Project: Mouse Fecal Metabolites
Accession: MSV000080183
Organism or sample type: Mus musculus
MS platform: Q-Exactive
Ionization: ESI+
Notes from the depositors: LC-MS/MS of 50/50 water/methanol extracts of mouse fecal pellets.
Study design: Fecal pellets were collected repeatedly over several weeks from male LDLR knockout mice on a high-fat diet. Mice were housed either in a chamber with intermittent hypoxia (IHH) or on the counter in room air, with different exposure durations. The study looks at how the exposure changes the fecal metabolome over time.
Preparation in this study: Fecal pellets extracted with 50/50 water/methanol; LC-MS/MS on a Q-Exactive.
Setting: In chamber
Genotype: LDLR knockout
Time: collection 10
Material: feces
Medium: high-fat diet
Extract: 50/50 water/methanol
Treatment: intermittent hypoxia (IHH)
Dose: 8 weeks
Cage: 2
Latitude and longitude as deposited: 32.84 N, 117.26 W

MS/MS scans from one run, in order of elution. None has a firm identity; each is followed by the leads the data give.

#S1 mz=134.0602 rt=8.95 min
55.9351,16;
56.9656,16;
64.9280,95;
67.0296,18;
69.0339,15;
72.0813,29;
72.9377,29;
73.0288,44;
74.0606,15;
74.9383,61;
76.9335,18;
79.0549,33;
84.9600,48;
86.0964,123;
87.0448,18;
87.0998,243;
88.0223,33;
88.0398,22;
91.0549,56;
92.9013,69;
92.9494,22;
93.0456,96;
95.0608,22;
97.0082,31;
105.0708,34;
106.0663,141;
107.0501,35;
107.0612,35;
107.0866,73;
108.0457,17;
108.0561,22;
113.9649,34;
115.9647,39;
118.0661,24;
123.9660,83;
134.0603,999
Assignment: Best ion formula, uncertain: C8H8NO+.

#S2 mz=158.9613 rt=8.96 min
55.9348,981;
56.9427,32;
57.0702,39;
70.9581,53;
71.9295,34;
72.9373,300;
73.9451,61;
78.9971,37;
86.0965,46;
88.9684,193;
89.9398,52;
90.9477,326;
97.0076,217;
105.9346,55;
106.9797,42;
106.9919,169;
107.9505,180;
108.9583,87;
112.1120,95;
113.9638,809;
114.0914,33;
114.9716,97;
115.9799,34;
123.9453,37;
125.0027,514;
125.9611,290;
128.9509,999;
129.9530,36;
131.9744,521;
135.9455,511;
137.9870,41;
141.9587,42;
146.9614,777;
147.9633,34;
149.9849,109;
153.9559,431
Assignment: Likely inorganic or metal-containing ion.

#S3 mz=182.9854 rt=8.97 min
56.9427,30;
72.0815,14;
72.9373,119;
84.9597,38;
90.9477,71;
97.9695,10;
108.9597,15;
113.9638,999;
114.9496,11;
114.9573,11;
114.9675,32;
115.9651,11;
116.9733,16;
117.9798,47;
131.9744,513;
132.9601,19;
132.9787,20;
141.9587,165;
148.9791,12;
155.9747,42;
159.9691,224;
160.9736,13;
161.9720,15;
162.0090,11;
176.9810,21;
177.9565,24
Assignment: Likely inorganic or metal-containing ion.

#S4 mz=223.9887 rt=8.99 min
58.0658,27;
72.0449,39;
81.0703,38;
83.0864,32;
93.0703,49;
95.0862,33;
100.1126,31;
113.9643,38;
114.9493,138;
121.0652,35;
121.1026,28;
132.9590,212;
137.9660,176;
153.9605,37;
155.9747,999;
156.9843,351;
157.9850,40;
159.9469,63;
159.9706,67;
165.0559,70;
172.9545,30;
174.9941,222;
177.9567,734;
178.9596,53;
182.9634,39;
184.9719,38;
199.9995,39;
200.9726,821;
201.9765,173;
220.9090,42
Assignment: Likely inorganic or metal-containing ion.

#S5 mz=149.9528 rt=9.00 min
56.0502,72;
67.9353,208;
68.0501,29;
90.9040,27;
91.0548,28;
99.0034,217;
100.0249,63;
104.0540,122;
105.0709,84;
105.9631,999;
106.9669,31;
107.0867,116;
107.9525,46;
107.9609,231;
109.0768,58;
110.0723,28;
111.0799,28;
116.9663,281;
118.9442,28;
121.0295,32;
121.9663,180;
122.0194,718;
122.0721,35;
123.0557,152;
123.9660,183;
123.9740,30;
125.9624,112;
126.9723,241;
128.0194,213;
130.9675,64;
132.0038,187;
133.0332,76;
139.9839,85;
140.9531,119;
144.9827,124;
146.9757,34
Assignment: Likely inorganic or metal-containing ion.

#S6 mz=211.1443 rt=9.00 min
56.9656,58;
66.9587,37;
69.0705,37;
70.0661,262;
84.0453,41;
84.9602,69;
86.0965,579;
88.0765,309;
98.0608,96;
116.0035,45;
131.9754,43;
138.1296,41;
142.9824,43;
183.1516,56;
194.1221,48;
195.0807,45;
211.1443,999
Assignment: Tentatively Cyclo(proline-leucine), CC(C)CC1NC(=O)C2CCCN2C1=O or a related isomer (C11H18N2O2, [M+H]+).
Candidates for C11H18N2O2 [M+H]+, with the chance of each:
Cyclo(proline-leucine), CC(C)CC1NC(=O)C2CCCN2C1=O 0.47
CC(C)CC1C(=O)NC2CCCN2C1=O 0.04
none of these 0.49
Assigned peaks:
211.1443 precursor
98.0608 C5H8NO+
88.0765 C4H10NO+
86.0965 C5H12N+
84.0453 C4H6NO+
70.0661 C4H8N+
69.0705 C5H9+
